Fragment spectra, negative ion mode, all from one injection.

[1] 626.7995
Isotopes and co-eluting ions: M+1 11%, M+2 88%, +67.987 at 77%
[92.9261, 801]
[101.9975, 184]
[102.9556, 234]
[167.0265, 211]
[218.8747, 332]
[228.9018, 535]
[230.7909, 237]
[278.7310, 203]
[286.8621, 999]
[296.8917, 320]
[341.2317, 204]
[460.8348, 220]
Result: Reads as inorganic or metal-containing ion. Retention 20.2 min. CE 25.

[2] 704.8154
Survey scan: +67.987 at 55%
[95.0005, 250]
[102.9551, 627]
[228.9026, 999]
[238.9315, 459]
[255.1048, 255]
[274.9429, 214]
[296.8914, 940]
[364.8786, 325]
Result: Likely salt cluster ion: C9H9O18Cl2Na10-. Retention 20.2 min. CE 25.

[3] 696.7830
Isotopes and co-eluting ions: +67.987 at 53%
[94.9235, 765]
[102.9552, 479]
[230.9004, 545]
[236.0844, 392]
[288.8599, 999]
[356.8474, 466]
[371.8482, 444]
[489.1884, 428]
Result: Reads as inorganic or metal-containing ion. Retention 20.2 min. CE 25.

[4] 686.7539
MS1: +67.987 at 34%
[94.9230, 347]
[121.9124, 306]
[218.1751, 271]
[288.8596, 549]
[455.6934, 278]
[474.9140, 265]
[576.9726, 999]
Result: Reads as inorganic or metal-containing ion. Retention 20.2 min. CE 25.

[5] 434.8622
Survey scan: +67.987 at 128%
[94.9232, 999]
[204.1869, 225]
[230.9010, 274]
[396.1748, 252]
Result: Reads as inorganic or metal-containing ion. Retention 20.3 min. CE 25.

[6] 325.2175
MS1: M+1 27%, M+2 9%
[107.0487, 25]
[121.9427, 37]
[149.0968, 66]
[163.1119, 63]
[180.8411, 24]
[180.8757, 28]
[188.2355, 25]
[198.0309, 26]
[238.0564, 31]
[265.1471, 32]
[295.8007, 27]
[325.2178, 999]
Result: Composition C22H29O2-; not identified further. This scan alone may not settle the call. Retention 20.3 min. CE 25.

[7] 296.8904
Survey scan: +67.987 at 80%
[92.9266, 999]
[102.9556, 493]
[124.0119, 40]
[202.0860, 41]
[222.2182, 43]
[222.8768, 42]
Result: Reads as inorganic or metal-containing ion. Retention 20.3 min. CE 25.

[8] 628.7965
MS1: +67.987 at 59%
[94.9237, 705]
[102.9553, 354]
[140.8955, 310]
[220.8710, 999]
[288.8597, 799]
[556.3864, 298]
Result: Reads as inorganic or metal-containing ion. Retention 20.3 min. CE 25.

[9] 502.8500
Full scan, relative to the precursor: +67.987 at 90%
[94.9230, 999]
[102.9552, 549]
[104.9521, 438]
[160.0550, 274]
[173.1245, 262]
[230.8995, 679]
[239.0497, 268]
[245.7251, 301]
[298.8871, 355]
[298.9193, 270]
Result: Reads as inorganic or metal-containing ion. Retention 20.3 min. CE 25.

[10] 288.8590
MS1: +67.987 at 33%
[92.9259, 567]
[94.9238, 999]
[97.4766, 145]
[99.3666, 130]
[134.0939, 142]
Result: Reads as inorganic or metal-containing ion. This scan alone may not settle the call. Retention 20.4 min. CE 25.

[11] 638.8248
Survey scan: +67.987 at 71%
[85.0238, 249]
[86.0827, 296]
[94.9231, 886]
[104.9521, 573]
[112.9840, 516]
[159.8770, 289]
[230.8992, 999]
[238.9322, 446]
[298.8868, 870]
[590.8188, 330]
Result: Reads as inorganic or metal-containing ion. Retention 20.4 min. CE 25.

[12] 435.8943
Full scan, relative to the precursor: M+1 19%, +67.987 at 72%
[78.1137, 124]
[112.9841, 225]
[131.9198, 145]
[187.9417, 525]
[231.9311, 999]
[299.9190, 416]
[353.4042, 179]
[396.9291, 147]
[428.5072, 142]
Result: Reads as inorganic or metal-containing ion. Retention 20.4 min. CE 25.

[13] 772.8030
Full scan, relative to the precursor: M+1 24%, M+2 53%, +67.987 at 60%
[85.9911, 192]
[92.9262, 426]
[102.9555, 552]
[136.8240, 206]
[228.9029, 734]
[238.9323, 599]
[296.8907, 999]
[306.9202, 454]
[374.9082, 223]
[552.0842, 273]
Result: Likely salt cluster ion: C10H10O20Cl2Na11-. Retention 20.5 min. CE 25.

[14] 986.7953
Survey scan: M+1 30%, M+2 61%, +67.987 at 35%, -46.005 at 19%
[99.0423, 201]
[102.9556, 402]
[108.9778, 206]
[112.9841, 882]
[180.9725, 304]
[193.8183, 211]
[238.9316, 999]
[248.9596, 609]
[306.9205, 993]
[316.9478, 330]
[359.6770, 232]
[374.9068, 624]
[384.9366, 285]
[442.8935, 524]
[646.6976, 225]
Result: Likely salt cluster ion: C14H14O28ClNa14-. Retention 20.5 min. CE 25.

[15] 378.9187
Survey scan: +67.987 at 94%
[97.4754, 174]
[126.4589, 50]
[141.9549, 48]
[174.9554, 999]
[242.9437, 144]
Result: Reads as inorganic or metal-containing ion. This scan alone may not settle the call. Retention 20.7 min. CE 25.

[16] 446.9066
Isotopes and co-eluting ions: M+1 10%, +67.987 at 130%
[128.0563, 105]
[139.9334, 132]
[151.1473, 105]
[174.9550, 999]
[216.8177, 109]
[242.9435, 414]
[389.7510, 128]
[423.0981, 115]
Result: Reads as inorganic or metal-containing ion. Retention 20.8 min. CE 25.

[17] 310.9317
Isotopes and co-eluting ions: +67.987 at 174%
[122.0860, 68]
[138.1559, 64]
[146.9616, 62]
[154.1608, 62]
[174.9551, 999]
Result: Reads as inorganic or metal-containing ion. Retention 20.8 min. CE 25.

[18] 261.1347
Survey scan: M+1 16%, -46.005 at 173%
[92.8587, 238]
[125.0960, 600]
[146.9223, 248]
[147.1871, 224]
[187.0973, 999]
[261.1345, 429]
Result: Ion formula probably C12H21O6-. Retention 20.9 min. CE 25.

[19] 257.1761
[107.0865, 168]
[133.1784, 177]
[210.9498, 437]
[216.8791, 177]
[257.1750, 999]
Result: Composition C14H25O4-; not identified further. This scan alone may not settle the call. The spectrum may be mixed. Retention 20.9 min. CE 25.

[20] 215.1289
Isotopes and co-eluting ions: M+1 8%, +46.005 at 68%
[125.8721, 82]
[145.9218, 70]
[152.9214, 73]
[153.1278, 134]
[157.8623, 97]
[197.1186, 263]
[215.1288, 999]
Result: Likely formula C11H20O4 ([M-H]-, ion C11H19O4-). Retention 20.9 min. CE 25.
Structure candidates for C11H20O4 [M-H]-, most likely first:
Undecanedioic acid, O=C(O)CCCCCCCCCC(=O)O: 0.30
other: 0.70
Peak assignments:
153.1278 C10H17O- (loss of CH2O3)
197.1186 C11H17O3- (loss of H2O)
215.1288 C11H19O4- precursor

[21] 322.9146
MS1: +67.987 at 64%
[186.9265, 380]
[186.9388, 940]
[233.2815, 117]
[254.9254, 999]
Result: Likely salt cluster ion: C2H6O7F3Na2K2-. This scan alone may not settle the call. Retention 21.0 min. CE 25.

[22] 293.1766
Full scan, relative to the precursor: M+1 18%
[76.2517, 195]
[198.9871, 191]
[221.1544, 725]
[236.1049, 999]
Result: Likely formula C17H26O4 ([M-H]-, ion C17H25O4-). This scan alone may not settle the call. Retention 21.0 min. CE 25.
Structure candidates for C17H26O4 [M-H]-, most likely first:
CC(C)(C)C1=CC(O)(CCC(=O)O)C=C(C(C)(C)C)C1=O: 0.33
CCOC(=O)C1=CC(O)(C(C)(C)C)C(=O)C(C(C)(C)C)=C1: 0.04
(3,5-ditert-butyl-4-hydroxyphenyl) 3-hydroxypropanoate, CC(C)(C)c1cc(OC(=O)CCO)cc(C(C)(C)C)c1O: 0.04
other: 0.59
Peak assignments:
221.1544 C14H21O2- (loss of C3H4O2)
236.1049 C13H16O4-•

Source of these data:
Sample origin: Homo sapiens
Acquired on: Thermo Q Exactive Orbitrap
Run details: a blank or control run
Run details: strain: RCC4; method: negative ion mode; material: renal cancer cells; extract: methanol-chloroform lipid extraction; medium: DMEM with 10% fetal bovine serum; genotype: control shRNA (shNC)
Data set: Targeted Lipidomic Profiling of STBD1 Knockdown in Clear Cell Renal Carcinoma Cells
